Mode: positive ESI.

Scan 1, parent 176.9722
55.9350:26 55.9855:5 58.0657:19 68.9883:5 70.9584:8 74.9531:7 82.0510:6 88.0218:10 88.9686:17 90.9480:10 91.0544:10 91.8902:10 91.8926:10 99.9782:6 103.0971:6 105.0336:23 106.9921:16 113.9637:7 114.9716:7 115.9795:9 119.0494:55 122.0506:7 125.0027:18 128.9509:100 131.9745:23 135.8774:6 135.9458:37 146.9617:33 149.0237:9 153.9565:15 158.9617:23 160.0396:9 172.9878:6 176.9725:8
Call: Reads as inorganic or metal-containing ion. Confidence 0.80. RT = 6 s

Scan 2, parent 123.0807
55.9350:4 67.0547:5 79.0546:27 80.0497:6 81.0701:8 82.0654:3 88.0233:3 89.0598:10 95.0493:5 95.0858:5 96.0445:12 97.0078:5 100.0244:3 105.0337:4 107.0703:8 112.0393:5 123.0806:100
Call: Ion C8H11O+, likely [M+H]+ of C8H10O; structure open. RT = 7 s

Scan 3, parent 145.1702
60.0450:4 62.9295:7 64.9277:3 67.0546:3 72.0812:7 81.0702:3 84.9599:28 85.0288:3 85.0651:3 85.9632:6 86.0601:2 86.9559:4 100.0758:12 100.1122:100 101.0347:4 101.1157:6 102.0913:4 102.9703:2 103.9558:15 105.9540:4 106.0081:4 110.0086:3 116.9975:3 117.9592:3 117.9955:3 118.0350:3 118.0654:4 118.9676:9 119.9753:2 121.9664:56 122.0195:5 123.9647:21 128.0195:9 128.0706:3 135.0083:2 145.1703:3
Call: Ion C8H21N2+, likely [M+H]+ of C8H20N2; structure open. Some main peaks are unassigned, so the spectrum may be mixed. RT = 7 s

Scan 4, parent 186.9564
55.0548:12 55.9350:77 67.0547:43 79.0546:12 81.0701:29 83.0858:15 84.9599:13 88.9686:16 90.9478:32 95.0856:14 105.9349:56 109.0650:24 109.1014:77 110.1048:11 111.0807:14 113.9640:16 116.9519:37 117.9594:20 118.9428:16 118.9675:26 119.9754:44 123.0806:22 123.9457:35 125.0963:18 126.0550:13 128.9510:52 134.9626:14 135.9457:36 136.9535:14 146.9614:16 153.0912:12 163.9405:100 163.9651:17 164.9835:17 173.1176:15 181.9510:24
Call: Reads as inorganic or metal-containing ion. Confidence 0.80. RT = 8 s

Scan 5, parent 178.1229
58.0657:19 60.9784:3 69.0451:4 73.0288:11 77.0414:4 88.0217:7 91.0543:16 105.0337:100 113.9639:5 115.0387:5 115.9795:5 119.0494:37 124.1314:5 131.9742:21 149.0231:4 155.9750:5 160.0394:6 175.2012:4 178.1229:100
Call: Best ion formula, uncertain: C11H16NO+. May be an in-source fragment. Confidence 0.81. RT = 8 s.
Assigned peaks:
  178.1229 C11H16NO+ precursor
  119.0494 C8H7O+
  105.0337 C7H5O+
  91.0543 C7H7+
  58.0657 C3H8N+

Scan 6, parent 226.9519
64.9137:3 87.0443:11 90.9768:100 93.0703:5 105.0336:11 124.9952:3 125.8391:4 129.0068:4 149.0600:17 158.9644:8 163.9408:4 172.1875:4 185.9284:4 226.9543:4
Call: Likely salt cluster ion: C3HO4F3Na3+. Confidence 0.97. RT = 10 s

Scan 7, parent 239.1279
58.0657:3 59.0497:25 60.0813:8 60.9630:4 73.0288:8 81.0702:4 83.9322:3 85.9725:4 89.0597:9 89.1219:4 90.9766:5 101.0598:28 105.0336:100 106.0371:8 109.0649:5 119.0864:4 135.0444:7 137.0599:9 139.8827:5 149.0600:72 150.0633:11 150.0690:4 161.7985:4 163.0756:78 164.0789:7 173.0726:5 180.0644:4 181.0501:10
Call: Ion C13H19O4+, likely [M+H]+ of C13H18O4; structure open. Confidence 0.71. RT = 11 s.
Assigned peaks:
  181.0501 C9H9O4+
  163.0756 C10H11O2+
  149.0600 C9H9O2+
  137.0599 C8H9O2+
  135.0444 C8H7O2+
  119.0864 C9H11+
  109.0649 C7H9O+
  105.0336 C7H5O+
  101.0598 C5H9O2+
  89.0597 C4H9O2+
  81.0702 C6H9+
  73.0288 C3H5O2+
  59.0497 C3H7O+

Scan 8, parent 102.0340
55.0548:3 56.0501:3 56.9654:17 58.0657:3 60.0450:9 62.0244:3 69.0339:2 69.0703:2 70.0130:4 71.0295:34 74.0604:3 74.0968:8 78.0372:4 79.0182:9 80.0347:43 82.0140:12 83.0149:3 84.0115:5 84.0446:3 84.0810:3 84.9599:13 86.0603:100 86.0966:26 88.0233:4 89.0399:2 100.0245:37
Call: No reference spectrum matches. Formula: undetermined. RT = 13 s

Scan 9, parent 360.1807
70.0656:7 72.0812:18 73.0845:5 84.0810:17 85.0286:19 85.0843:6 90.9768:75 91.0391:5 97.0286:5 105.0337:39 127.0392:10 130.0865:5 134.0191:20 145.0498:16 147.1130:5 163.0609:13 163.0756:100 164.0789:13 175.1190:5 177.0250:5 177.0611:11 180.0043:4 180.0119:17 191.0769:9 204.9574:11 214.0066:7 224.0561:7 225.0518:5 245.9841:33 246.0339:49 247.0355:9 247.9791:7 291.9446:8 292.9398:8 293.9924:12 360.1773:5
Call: Best ion formula, uncertain: C20H26NO5+. RT = 13 s

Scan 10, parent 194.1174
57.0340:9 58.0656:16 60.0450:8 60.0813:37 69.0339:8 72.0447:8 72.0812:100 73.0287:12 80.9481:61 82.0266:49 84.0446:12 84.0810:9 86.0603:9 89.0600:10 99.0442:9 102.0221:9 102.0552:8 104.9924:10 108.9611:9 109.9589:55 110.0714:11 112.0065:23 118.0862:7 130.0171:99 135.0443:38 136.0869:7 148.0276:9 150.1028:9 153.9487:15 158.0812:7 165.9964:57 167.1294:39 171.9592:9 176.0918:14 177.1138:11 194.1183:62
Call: Best ion formula, uncertain: C11H16NO2+. A better scan would help confirm this. RT = 14 s

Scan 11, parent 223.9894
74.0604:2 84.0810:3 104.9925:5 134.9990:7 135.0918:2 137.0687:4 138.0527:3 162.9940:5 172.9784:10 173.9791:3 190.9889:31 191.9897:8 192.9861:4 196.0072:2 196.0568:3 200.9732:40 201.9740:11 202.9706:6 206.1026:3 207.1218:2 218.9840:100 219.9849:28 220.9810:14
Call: Reads as metal adduct ion. Confidence 0.58. RT = 14 s

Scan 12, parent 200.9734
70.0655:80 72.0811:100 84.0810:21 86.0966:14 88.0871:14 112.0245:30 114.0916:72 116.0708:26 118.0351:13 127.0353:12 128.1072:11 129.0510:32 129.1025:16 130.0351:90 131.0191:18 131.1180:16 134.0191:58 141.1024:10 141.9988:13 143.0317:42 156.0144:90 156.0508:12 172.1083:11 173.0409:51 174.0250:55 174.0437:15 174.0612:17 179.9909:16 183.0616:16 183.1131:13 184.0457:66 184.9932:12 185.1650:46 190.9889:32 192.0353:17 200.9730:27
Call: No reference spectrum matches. Formula: undetermined. RT = 14 s

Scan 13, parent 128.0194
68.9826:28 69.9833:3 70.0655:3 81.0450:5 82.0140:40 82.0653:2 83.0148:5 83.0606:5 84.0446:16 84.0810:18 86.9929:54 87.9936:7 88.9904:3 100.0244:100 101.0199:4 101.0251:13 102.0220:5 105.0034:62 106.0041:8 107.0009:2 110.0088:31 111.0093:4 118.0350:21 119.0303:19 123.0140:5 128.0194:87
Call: Likely magnesium adduct ion: MgC3H6NO3+. Confidence 0.73. RT = 14 s

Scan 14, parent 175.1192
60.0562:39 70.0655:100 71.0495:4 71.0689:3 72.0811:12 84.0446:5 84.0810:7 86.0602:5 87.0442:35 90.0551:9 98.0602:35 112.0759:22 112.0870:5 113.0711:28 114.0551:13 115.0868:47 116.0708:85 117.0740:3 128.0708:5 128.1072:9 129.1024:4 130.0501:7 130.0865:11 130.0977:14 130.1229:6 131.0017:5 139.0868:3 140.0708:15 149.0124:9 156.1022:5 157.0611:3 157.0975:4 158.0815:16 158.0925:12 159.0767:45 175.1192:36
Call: [M+H]+ of C6H14N4O2, probably Arginine, NC(N)=NCCCC(N)C(=O)O. Likely class: Carboxylic acids and derivatives. Confidence 0.88. RT = 15 s.
Assigned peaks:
  175.1192 C6H15N4O2+ precursor
  158.0925 C6H12N3O2+
  130.0977 C5H12N3O+
  116.0708 C5H10NO2+
  115.0868 C5H11N2O+
  114.0551 C5H8NO2+
  113.0711 C5H9N2O+
  112.0870 C5H10N3+
  98.0602 C5H8NO+
  90.0551 C3H8NO2+
  87.0442 C4H7O2+
  86.0602 C4H8NO+
  84.0810 C5H10N+
  84.0446 C4H6NO+
  72.0811 C4H10N+
  70.0655 C4H8N+
Candidates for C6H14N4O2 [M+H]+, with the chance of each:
  88% Arginine, NC(N)=NCCCC(N)C(=O)O
  12% something else

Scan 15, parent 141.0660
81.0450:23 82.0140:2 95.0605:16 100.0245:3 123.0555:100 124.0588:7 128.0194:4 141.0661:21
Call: Tentatively imidazole propionate, O=C(O)CCc1c[nH]cn1 (C6H8N2O2, [M+H]+). Likely class: Azoles. Confidence 0.53. RT = 16 s.
Assigned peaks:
  141.0661 C6H9N2O2+ precursor
  123.0555 C6H7N2O+
  95.0605 C5H7N2+
  81.0450 C4H5N2+
Candidates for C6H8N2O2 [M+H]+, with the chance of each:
  53% imidazole propionate, O=C(O)CCc1c[nH]cn1
  5% 2-(1,2-dihydropyrazin-2-yl)acetic acid, O=C(O)CC1C=NC=CN1
  42% something else

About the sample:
Sample origin: Mus musculus
Instrument: Q Exactive
Preparation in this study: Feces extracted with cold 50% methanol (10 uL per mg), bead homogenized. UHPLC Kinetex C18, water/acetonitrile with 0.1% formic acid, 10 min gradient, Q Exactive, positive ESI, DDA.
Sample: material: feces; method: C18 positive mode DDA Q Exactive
Title: Maternal Infant Mouse Antibiotics
Keywords: antibiotics, milk
